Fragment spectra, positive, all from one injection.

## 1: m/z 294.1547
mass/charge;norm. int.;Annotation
86.097;24.8;C5H12N+
88.040;11.4;C3H6NO2+
132.103;14.1;C6H14NO2+
164.930;10.7;
169.095;10.7;
176.043;15.8;
176.066;81.3;
230.139;40.3;C11H20NO4+
258.134;33.9;C12H20NO5+
276.145;100.0;C12H22NO6+
Result: Likely formula C12H23NO7 ([M+H]+, ion C12H24NO7+). Estimated probability 0.82. RT = 22 s

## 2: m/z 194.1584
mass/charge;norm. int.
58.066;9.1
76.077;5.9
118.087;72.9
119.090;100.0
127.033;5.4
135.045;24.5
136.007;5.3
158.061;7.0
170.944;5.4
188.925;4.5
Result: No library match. No formula scored well. By mass alone: 76.077 C3H10NO+. RT = 22 s

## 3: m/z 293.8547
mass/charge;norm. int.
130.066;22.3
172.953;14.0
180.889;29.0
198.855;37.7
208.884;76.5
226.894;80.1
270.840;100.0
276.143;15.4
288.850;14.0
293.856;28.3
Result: Reads as inorganic or metal-containing ion. Estimated probability 0.80. RT = 44 s

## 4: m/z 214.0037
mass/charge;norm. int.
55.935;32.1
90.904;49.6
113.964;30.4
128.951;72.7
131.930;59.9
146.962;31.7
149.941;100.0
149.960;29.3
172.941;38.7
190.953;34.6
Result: Reads as inorganic or metal-containing ion. Estimated probability 0.80. RT = 46 s

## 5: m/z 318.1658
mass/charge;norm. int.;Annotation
70.882;9.9;
86.097;100.0;C5H12N+
90.056;6.6;C3H8NO2+
201.124;14.2;C9H17N2O3+
205.082;11.1;C7H13N2O5+
208.884;8.1;
222.899;9.2;
229.118;32.3;
240.910;8.1;
294.885;9.1;
Result: Best ion formula, uncertain: C13H24N3O6+. The call may need more than this one scan. Estimated probability 0.66. RT = 57 s

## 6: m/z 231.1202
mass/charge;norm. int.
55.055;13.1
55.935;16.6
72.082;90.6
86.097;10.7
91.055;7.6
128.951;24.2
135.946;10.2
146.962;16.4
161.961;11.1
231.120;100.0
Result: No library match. No formula scored well. By mass alone: 91.055 C7H7+, 55.055 C4H7+. RT = 123 s

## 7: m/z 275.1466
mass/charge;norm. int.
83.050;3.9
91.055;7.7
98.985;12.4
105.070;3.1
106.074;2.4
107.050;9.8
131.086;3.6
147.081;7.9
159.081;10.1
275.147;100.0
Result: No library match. No formula scored well. By mass alone: 131.086 C10H11+, 107.050 C7H7O+, 105.070 C8H9+, 91.055 C7H7+, 83.050 C5H7O+. Commonly read as 91.055 (benzyl or tropylium), though other structures fit. RT = 130 s

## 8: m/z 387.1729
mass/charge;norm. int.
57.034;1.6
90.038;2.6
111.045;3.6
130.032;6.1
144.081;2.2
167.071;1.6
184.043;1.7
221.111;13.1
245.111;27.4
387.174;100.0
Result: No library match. Ranked ion formulas (unconfirmed): C21H27N2O3S+ 0.61. The first would be C21H26N2O3S as [M+H]+. Assuming C21H27N2O3S+: assigned ions: 245.111 C14H17N2S+, 221.111 C12H17N2S+, 184.043 C8H10NO2S+, 167.071 C9H11O3+, 144.081 C10H10N+, 130.032 C5H8NOS+, 111.045 C6H7O2+, 90.038 C3H8NS+, 57.034 C3H5O+. RT = 151 s

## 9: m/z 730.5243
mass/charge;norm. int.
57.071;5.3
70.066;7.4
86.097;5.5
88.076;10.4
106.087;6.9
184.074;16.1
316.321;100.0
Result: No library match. Ranked ion formulas (unconfirmed): C43H72NO8+ 0.88. The first would be C43H71NO8 as [M+H]+. Assuming C43H72NO8+: peaks explained: 316.321 C19H42NO2+, 106.087 C4H12NO2+, 88.076 C4H10NO+, 86.097 C5H12N+, 70.066 C4H8N+, 57.071 C4H9+. RT = 171 s

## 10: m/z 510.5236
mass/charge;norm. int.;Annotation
57.071;14.3;C4H9+
71.086;11.0;C5H11+
85.102;4.0;C6H13+
226.254;24.9;C15H32N+
244.264;10.2;C15H34NO+
254.285;9.8;C17H36N+
272.295;3.8;C17H38NO+
283.263;9.5;C18H35O2+
311.295;27.2;
510.526;100.0;precursor
Result: Best ion formula, uncertain: C33H68NO2+. Estimated probability 0.65. RT = 229 s

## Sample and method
Species: Mus musculus
Mass spectrometer: Q Exactive Plus
Sample metadata: method: C8 reverse phase, positive polarity, ddMS2, Q Exactive Plus; health: influenza; treatment: influenza A virus infection; extract: methanol-water then dichloromethane-methanol; latitude and longitude as deposited: 35.19 N, 97.44 W; material: plasma
Dataset: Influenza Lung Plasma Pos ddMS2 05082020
